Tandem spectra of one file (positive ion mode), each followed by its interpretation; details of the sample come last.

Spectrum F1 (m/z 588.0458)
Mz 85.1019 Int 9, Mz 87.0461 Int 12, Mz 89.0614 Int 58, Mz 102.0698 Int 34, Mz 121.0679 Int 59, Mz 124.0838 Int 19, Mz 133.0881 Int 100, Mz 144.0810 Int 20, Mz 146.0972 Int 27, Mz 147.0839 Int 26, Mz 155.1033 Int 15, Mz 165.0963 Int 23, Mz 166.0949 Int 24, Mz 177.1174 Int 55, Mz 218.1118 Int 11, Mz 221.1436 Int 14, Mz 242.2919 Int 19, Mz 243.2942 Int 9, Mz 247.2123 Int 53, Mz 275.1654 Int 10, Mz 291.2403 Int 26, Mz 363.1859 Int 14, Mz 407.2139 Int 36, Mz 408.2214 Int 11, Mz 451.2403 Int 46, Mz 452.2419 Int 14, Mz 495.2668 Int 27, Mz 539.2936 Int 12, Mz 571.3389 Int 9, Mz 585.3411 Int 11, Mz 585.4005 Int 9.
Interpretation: By mass alone: 89.0614 C4H9O2+, 87.0461 C4H7O2+, 85.1019 C6H13+. Commonly read as 89.0614 (polyethylene glycol unit), though other structures fit. tR 413 s.

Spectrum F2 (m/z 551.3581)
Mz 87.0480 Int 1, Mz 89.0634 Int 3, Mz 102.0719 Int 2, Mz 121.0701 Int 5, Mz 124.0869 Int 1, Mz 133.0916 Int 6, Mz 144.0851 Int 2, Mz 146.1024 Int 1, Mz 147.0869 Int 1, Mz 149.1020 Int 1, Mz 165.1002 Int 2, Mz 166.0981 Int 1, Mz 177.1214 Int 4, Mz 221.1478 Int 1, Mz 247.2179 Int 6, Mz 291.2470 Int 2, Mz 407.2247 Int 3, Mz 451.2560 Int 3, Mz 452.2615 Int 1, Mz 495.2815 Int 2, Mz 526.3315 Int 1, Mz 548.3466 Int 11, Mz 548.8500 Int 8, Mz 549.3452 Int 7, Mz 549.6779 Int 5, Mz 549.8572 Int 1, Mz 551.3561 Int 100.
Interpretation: Ion formula probably C29H52NaO8+. This ion alone may not settle the call. tR 420 s.

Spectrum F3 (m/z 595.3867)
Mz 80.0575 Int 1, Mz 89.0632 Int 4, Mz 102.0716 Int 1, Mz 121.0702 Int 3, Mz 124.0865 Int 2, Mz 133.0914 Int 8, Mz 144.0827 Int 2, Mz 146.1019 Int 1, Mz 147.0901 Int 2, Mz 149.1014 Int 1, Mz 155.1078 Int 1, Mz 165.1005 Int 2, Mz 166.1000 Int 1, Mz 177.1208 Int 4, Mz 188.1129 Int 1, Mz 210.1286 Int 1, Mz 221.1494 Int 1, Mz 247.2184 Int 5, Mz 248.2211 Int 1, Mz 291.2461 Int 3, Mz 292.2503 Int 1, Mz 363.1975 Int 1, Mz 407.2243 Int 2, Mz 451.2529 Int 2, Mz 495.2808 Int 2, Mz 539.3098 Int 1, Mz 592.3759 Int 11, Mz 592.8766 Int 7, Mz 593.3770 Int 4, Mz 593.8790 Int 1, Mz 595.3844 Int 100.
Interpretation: Ion formula probably C31H56NaO9+. A better scan would help confirm this. tR 420 s.

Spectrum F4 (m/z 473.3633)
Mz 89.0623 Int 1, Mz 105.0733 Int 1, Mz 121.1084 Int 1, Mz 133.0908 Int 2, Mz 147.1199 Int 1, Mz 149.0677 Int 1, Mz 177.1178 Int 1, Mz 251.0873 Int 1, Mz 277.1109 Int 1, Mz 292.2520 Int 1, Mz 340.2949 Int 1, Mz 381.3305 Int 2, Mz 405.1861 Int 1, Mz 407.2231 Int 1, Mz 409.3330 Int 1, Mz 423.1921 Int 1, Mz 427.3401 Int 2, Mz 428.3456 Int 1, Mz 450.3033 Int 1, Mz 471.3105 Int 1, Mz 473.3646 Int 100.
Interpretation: Ion formula probably C30H49O4+. A better scan would help confirm this. tR 425 s.

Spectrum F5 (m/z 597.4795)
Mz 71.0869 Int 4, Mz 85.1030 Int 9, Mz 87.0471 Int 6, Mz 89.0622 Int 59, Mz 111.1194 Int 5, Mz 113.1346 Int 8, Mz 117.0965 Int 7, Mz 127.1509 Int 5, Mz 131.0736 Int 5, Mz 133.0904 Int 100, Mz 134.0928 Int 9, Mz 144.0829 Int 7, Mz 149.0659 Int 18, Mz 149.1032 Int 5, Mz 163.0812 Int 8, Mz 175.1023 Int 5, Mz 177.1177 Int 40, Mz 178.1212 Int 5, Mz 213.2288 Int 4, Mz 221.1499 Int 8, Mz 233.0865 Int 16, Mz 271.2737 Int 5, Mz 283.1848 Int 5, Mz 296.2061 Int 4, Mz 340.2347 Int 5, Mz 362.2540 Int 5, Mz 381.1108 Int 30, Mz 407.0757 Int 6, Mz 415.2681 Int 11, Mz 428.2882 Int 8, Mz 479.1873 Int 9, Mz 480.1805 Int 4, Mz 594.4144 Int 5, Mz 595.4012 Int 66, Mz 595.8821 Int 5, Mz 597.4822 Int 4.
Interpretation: By mass alone: 113.1346 C8H17+, 85.1030 C6H13+. tR 436 s.

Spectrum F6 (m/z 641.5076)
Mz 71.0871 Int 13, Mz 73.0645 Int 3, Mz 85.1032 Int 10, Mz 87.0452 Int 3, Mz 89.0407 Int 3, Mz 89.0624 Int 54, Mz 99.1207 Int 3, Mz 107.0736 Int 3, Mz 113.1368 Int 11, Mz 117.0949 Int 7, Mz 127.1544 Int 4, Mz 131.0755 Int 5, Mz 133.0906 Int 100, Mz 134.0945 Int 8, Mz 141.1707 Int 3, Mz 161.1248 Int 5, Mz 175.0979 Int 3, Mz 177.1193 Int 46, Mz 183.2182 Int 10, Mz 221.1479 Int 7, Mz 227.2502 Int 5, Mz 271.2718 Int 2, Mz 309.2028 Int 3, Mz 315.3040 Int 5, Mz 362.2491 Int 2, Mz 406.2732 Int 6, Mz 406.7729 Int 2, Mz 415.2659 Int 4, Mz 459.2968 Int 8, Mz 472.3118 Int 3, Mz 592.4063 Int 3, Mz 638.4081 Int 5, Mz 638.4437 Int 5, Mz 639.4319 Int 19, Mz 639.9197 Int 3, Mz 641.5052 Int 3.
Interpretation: By mass alone: 85.1032 C6H13+, 71.0871 C5H11+. tR 438 s.

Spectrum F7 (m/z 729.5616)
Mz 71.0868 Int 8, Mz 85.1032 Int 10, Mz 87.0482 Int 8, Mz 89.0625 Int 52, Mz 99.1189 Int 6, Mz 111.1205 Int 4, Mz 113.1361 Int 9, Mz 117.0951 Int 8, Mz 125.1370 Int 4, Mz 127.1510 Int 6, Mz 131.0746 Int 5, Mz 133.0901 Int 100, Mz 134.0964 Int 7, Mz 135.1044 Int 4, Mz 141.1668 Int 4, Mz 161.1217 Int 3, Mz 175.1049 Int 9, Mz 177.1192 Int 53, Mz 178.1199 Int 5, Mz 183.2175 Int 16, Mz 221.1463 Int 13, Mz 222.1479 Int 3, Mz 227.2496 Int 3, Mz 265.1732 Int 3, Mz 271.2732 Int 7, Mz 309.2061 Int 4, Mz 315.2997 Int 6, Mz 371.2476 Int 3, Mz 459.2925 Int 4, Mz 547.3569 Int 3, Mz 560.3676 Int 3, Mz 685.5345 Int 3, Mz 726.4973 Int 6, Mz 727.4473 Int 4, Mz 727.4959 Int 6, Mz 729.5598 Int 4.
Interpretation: By mass alone: 99.1189 C7H15+, 85.1032 C6H13+, 71.0868 C5H11+. tR 441 s.

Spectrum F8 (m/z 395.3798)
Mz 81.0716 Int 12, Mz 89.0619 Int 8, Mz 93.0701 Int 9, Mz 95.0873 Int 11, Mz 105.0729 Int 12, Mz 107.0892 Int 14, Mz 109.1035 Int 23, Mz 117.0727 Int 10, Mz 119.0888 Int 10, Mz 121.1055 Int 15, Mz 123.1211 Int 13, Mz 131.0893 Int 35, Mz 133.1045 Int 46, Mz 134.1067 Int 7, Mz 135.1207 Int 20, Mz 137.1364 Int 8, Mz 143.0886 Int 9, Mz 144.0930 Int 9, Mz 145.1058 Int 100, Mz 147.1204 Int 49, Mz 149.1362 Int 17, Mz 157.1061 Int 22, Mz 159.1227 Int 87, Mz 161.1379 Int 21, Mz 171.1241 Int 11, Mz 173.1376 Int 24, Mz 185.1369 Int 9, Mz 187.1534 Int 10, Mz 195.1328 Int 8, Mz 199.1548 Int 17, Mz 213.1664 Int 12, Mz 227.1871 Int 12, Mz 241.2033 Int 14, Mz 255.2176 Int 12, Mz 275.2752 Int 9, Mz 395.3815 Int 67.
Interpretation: By mass alone: 95.0873 C7H11+, 81.0716 C6H9+. tR 464 s.

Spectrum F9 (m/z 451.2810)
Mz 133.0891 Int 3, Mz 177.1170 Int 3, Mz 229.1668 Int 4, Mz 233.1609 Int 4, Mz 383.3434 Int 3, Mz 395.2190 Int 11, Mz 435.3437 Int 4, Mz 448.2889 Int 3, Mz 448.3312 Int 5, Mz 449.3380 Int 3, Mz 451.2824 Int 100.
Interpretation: Ion formula C27H40NaO4+; adduct and structure open. This ion alone may not settle the call. tR 469 s.

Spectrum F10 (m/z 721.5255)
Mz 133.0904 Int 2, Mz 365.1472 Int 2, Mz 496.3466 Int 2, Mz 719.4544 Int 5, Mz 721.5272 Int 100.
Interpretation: Ion formula C40H74NaO9+; adduct and structure open. This ion alone may not settle the call. tR 472 s.

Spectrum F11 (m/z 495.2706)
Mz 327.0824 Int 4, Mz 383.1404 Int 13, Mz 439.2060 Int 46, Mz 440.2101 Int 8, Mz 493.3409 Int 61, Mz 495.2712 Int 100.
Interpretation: Ion formula probably C30H40O4P+. A better scan would help confirm this. tR 481 s.

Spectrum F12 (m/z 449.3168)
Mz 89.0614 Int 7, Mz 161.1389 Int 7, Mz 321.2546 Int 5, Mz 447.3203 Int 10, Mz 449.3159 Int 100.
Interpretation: Ion formula probably C29H46KO+. This ion alone may not settle the call. tR 485 s.

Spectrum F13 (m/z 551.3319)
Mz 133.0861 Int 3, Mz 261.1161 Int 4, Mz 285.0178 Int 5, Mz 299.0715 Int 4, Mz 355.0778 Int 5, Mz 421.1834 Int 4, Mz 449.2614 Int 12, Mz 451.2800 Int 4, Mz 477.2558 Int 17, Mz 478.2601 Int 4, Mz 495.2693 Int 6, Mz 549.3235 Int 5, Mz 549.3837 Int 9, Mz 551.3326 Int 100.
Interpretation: Ion C33H44FN2O4+, likely [M+H]+ of C33H43FN2O4; structure open. A better scan would help confirm this. tR 505 s.
Chance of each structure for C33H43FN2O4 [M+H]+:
- Cc1nc2c(cc(C3CCC(C)(C)CC3)n2C)c(-c2cc(F)c3c(c2C)CCCO3)c1C(OC(C)(C)C)C(=O)O (0.27)
- not listed (0.73)
Assigned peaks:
- 551.3326 C33H44FN2O4+ precursor
- 495.2693 C29H36FN2O4+ loss of C4H8
- 477.2558 C29H34FN2O3+ loss of C4H10O
- 421.1834 C26H26FO4+

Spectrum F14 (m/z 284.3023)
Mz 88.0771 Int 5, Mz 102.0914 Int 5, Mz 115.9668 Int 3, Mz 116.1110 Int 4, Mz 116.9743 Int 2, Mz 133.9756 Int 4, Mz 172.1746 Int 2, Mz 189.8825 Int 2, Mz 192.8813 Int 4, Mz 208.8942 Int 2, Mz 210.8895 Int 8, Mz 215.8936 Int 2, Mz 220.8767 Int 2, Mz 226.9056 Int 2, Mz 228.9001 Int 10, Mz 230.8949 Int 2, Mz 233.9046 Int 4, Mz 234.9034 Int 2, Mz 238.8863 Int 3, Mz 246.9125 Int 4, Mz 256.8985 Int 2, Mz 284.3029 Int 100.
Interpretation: Reads as inorganic or metal-containing ion. tR 507 s.

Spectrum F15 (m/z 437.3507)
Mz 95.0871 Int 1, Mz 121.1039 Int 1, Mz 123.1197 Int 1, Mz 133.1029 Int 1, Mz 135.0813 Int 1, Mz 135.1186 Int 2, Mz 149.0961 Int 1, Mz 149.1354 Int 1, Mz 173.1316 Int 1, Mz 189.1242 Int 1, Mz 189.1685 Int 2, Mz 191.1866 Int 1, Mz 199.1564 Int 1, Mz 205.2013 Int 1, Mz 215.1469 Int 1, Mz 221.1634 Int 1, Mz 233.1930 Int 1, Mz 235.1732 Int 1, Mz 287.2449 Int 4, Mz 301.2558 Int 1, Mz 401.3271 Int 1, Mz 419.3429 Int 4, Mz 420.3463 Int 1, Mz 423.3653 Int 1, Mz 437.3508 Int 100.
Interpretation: Losses from the precursor: H2O to 419.3429, 2 H2O to 401.3271. By mass alone: 135.1186 C10H15+, 95.0871 C7H11+. Ranked ion formulas (unconfirmed): C24H45N4O3+ (score 0.14, explains 70%). tR 532 s.

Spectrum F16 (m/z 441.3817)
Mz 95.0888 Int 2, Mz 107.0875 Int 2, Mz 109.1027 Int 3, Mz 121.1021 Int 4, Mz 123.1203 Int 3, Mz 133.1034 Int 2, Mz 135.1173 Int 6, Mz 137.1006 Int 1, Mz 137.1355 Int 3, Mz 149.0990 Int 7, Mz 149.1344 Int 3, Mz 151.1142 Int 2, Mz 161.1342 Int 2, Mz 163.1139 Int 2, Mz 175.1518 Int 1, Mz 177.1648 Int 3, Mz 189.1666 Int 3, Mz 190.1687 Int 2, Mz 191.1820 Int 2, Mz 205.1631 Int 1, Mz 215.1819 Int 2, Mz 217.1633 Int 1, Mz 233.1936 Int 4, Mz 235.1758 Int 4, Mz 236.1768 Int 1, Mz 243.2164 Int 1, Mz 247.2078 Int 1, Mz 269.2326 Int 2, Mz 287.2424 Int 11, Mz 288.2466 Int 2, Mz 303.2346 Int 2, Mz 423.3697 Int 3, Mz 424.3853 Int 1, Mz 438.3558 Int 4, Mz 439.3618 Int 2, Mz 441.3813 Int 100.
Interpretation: Losses from the precursor: H2O to 423.3697. By mass alone: 149.1344 C11H17+, 121.1021 C9H13+, 109.1027 C8H13+, 107.0875 C8H11+. tR 534 s.

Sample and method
Species: Homo sapiens
Instrument: maXis
Preparation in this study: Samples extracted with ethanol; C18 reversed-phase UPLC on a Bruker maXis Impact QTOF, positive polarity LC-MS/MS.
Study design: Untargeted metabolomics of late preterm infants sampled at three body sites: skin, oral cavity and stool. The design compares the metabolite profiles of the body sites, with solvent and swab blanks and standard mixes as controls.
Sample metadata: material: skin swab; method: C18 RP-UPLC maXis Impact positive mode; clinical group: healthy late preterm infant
